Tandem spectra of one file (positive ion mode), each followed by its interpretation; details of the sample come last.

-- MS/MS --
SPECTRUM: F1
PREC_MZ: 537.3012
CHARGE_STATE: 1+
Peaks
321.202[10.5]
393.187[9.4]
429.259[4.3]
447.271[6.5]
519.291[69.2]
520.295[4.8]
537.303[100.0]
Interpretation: C27H46NaO9+; most likely C27H46O9 as [M+Na]+. No structure assigned. (p = 0.85). Retention 8.6 min.
Peak formulas, by exact mass: 537.303 = C27H46NaO9+ precursor; 519.291 = C27H44NaO8+ (loss of H2O); 447.271 = C24H40NaO6+ (loss of C3H6O3); 429.259 = C24H38NaO5+; 393.187 = C19H30NaO7+; 321.202 = C17H30NaO4+

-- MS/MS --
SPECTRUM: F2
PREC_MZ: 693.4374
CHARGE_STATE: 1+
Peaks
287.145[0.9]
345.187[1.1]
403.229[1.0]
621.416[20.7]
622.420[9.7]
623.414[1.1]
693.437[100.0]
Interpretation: C33H66NaO13+; most likely C33H66O13 as [M+Na]+. No structure assigned. This ion alone may not settle the call. (p = 0.87). Retention 8.7 min.
Peak formulas, by exact mass: 693.437 = C33H66NaO13+ precursor; 621.416 = C30H62NaO11+ (loss of C3H4O2); 403.229 = C18H36NaO8+; 345.187 = C15H30NaO7+; 287.145 = C12H24NaO6+

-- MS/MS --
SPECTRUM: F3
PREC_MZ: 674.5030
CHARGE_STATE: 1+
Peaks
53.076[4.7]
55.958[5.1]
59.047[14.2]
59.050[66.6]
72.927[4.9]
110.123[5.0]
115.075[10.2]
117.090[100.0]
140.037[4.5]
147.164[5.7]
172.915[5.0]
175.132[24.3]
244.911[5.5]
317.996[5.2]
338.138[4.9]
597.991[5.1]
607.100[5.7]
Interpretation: [M+NH4]+ of C33H68O12, probably PPG (11), CC(O)COC(C)COC(C)COC(C)COC(C)COC(C)COC(C)COC(C)COC(C)COC(C)COC(C)CO. Class: Organooxygen compounds. A better scan would help confirm this. (p = 0.73). Retention 8.7 min.
Structure candidates for C33H68O12 [M+NH4]+, most likely first: PPG (11), CC(O)COC(C)COC(C)COC(C)COC(C)COC(C)COC(C)COC(C)COC(C)COC(C)COC(C)CO, p=0.73; other, p=0.27
Peak formulas, by exact mass: 175.132 = C9H19O3+; 117.090 = C6H13O2+; 115.075 = C6H11O2+; 59.050 = C3H7O+

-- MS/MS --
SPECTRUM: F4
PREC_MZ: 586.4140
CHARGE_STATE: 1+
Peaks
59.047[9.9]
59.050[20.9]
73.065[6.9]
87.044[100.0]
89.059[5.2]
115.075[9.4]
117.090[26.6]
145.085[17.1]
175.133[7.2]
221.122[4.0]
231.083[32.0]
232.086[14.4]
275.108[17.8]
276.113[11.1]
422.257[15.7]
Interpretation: C28H60NO11+; most likely C28H56O11 as [M+NH4]+. No structure assigned. A better scan would help confirm this. (p = 0.90). Retention 8.8 min.
Structure candidates for C28H56O11 [M+NH4]+, most likely first: CCCCCCCOCCOCCOCCOCCOCCOCCOCCOCCOCCC(=O)OCC, p=0.27; other, p=0.73
Peak formulas, by exact mass: 175.133 = C9H19O3+; 145.085 = C7H13O3+; 117.090 = C6H13O2+; 115.075 = C6H11O2+; 89.059 = C4H9O2+; 87.044 = C4H7O2+; 73.065 = C4H9O+; 59.050 = C3H7O+

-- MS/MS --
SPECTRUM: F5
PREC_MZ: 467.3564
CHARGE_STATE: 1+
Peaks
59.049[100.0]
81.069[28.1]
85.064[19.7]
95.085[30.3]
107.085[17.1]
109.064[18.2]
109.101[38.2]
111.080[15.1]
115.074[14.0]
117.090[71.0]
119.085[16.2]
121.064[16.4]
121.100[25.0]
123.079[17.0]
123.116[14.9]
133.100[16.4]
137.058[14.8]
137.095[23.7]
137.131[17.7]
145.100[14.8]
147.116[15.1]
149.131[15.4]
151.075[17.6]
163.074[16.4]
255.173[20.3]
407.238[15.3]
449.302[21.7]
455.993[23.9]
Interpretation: Tentative composition C24H51O8+. This ion alone may not settle the call. (p = 0.90). Retention 9.0 min.
Peak formulas, by exact mass: 255.173 = C18H23O+; 151.075 = C9H11O2+; 147.116 = C11H15+; 145.100 = C11H13+; 137.131 = C10H17+; 137.095 = C9H13O+; 133.100 = C10H13+; 123.116 = C9H15+; 123.079 = C8H11O+; 121.100 = C9H13+; 121.064 = C8H9O+; 119.085 = C9H11+; 117.090 = C6H13O2+; 115.074 = C6H11O2+; 111.080 = C7H11O+; 109.101 = C8H13+; 109.064 = C7H9O+; 107.085 = C8H11+; 95.085 = C7H11+; 85.064 = C5H9O+; 81.069 = C6H9+; 59.049 = C3H7O+

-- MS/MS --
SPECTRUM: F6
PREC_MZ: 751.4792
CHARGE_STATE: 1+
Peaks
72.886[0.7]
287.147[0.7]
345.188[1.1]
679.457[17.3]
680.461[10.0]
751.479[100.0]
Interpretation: Tentative composition C36H72NaO14+. This ion alone may not settle the call. (p = 0.81). Retention 9.0 min.
Peak formulas, by exact mass: 751.479 = C36H72NaO14+ precursor; 679.457 = C33H68NaO12+ (loss of C3H4O2); 345.188 = C17H29O7+

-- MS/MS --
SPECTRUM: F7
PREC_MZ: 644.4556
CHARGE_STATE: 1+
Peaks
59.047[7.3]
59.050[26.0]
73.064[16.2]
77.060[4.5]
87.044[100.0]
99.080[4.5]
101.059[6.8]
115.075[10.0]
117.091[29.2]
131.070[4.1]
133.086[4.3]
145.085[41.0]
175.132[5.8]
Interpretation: C31H66NO12+; most likely C31H62O12 as [M+NH4]+. No structure assigned. (p = 0.85). Retention 9.1 min.
Peak formulas, by exact mass: 175.132 = C9H19O3+; 145.085 = C7H13O3+; 133.086 = C6H13O3+; 131.070 = C6H11O3+; 117.091 = C6H13O2+; 115.075 = C6H11O2+; 101.059 = C5H9O2+; 99.080 = C6H11O+; 87.044 = C4H7O2+; 77.060 = C3H9O2+; 73.064 = C4H9O+; 59.050 = C3H7O+

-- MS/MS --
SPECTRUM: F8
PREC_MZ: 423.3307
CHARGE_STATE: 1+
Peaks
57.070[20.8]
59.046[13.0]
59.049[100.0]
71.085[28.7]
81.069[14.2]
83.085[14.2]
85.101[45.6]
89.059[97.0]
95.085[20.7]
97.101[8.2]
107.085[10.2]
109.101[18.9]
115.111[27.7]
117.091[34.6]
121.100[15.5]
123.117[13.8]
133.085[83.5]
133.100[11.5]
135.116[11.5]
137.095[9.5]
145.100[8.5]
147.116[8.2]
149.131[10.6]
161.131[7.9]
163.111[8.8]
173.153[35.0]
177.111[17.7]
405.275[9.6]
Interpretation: C22H47O7+; most likely C22H46O7 as [M+H]+. No structure assigned. Class: Organooxygen compounds. (p = 0.83). Retention 9.2 min.
Structure candidates for C22H46O7 [M+H]+, most likely first: CCCCCCCCCCOCCOCCOCCOCCOCCOCCO, p=0.29; CCCCCCOCCOCCOCCOCCOCCOCCOCCCC, p=0.06; other, p=0.65
Peak formulas, by exact mass: 177.111 = C8H17O4+; 173.153 = C10H21O2+; 163.111 = C11H15O+; 161.131 = C12H17+; 149.131 = C11H17+; 147.116 = C11H15+; 145.100 = C11H13+; 137.095 = C9H13O+; 135.116 = C10H15+; 133.100 = C10H13+; 133.085 = C6H13O3+; 123.117 = C9H15+; 121.100 = C9H13+; 117.091 = C6H13O2+; 115.111 = C7H15O+; 109.101 = C8H13+; 107.085 = C8H11+; 97.101 = C7H13+; 95.085 = C7H11+; 89.059 = C4H9O2+; 85.101 = C6H13+; 83.085 = C6H11+; 81.069 = C6H9+; 71.085 = C5H11+; 59.049 = C3H7O+; 57.070 = C4H9+

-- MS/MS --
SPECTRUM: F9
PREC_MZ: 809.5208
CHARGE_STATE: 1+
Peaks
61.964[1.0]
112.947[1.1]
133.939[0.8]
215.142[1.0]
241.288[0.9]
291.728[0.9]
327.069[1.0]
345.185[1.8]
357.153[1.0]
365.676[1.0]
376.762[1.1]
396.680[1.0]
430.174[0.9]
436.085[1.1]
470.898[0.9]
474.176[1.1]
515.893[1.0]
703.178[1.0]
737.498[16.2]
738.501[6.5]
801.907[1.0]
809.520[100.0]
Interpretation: C39H78NaO15+; most likely C39H78O15 as [M+Na]+. No structure assigned. This ion alone may not settle the call. (p = 0.71). Retention 9.3 min.
Peak formulas, by exact mass: 809.520 = C39H78NaO15+ precursor; 737.498 = C36H74NaO13+ (loss of C3H4O2); 357.153 = C17H25O8+; 345.185 = C24H25O2+; 241.288 = C17H37+; 215.142 = C15H19O+

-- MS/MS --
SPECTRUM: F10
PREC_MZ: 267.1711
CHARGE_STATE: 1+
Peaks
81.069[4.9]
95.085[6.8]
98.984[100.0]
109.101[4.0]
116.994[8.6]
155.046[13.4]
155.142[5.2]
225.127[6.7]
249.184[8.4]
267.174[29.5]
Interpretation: [M+H]+ of C12H27O4P, probably Tributyl phosphate, CCCCOP(=O)(OCCCC)OCCCC. Class: Organic phosphoric acids and derivatives. (p = 0.82). Retention 9.3 min.
Structure candidates for C12H27O4P [M+H]+, most likely first: Tributyl phosphate, CCCCOP(=O)(OCCCC)OCCCC, p=0.82; other, p=0.18
Peak formulas, by exact mass: 155.142 = C10H19O+; 155.046 = C4H12O4P+; 109.101 = C8H13+; 98.984 = H4O4P+; 95.085 = C7H11+; 81.069 = C6H9+

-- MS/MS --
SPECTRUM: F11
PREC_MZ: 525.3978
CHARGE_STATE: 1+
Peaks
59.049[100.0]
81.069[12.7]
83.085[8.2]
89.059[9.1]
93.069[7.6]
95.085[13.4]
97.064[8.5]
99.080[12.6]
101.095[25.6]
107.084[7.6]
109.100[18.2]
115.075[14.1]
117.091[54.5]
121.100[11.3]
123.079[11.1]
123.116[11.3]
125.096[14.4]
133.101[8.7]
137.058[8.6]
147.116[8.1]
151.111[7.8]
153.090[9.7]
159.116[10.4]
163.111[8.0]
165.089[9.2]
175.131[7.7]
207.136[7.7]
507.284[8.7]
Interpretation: C27H57O9+; most likely C27H56O9 as [M+H]+. No structure assigned. Class: Organooxygen compounds. (p = 0.82). Retention 9.4 min.
Peak formulas, by exact mass: 207.136 = C13H19O2+; 175.131 = C9H19O3+; 163.111 = C11H15O+; 159.116 = C12H15+; 153.090 = C9H13O2+; 151.111 = C10H15O+; 147.116 = C11H15+; 137.058 = C8H9O2+; 133.101 = C10H13+; 125.096 = C8H13O+; 123.116 = C9H15+; 123.079 = C8H11O+; 121.100 = C9H13+; 117.091 = C6H13O2+; 115.075 = C6H11O2+; 109.100 = C8H13+; 107.084 = C8H11+; 101.095 = C6H13O+; 99.080 = C6H11O+; 97.064 = C6H9O+; 95.085 = C7H11+; 93.069 = C7H9+; 89.059 = C4H9O2+; 83.085 = C6H11+; 81.069 = C6H9+; 59.049 = C3H7O+

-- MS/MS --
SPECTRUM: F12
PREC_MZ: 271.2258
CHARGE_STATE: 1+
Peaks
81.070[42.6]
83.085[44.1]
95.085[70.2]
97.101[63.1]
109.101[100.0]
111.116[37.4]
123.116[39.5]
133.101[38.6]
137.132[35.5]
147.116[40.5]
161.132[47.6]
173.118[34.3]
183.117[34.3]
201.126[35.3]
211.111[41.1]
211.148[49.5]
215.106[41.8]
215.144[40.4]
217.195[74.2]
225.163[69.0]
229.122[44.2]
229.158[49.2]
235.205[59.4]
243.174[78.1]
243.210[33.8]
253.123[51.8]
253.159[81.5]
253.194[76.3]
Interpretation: Tentative composition C16H31O3+. A better scan would help confirm this. Retention 9.4 min.

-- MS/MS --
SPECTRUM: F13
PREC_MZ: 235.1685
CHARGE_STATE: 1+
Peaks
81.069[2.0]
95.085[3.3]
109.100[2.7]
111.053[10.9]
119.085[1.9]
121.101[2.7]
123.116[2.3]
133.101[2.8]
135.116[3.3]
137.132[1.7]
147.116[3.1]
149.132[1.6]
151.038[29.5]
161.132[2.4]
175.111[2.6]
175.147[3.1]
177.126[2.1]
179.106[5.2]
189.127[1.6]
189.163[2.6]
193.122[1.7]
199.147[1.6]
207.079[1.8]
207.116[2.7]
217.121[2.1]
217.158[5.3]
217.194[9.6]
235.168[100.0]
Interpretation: C15H23O2+; most likely C15H22O2 as [M+H]+. No structure assigned. Retention 9.4 min.

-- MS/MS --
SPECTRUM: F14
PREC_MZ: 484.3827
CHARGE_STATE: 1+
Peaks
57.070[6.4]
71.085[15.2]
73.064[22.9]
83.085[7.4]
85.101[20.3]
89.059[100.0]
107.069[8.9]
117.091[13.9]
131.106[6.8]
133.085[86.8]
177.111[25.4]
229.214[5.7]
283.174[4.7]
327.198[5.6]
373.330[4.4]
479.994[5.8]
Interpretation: Tentatively CCCCCCCCCCOCCOCCOCCOCCOCCOCCOCCO or a related isomer (C24H50O8, [M+NH4]+). Class: Organooxygen compounds. (p = 0.65). Retention 9.5 min.
Structure candidates for C24H50O8 [M+NH4]+, most likely first: CCCCCCCCCCOCCOCCOCCOCCOCCOCCOCCO, p=0.65; other, p=0.35
Peak formulas, by exact mass: 373.330 = C22H45O4+; 283.174 = C12H27O7+; 177.111 = C8H17O4+; 133.085 = C6H13O3+; 131.106 = C7H15O2+; 117.091 = C6H13O2+; 107.069 = C4H11O3+; 89.059 = C4H9O2+; 85.101 = C6H13+; 83.085 = C6H11+; 73.064 = C4H9O+; 71.085 = C5H11+; 57.070 = C4H9+

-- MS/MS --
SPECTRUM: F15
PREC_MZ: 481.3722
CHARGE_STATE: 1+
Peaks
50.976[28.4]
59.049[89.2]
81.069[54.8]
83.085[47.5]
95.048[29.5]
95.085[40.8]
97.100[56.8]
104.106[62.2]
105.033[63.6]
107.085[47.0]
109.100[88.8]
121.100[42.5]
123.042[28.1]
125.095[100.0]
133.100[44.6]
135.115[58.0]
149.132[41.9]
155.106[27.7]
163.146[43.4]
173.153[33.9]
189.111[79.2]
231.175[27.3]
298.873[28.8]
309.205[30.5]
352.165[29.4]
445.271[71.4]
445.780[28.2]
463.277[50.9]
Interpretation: C25H53O8+; most likely C25H52O8 as [M+H]+. No structure assigned. A better scan would help confirm this. (p = 0.75). Retention 9.5 min.
Peak formulas, by exact mass: 189.111 = C9H17O4+; 173.153 = C10H21O2+; 155.106 = C9H15O2+; 149.132 = C11H17+; 135.115 = C10H15+; 133.100 = C10H13+; 125.095 = C8H13O+; 121.100 = C9H13+; 109.100 = C8H13+; 107.085 = C8H11+; 105.033 = C7H5O+; 97.100 = C7H13+; 95.085 = C7H11+; 95.048 = C6H7O+; 83.085 = C6H11+; 81.069 = C6H9+; 59.049 = C3H7O+

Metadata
Source given for the study: environmental samples
Acquired on: LTQ Orbitrap Elite
Study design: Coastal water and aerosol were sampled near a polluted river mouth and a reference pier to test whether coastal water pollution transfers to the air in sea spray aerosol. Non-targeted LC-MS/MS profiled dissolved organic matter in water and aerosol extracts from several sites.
Setting: coastal air
Latitude and longitude as deposited: 32.58 N, 117.13 W
Method: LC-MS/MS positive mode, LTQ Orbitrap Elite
Material: aerosol
Site: Imperial Beach
Data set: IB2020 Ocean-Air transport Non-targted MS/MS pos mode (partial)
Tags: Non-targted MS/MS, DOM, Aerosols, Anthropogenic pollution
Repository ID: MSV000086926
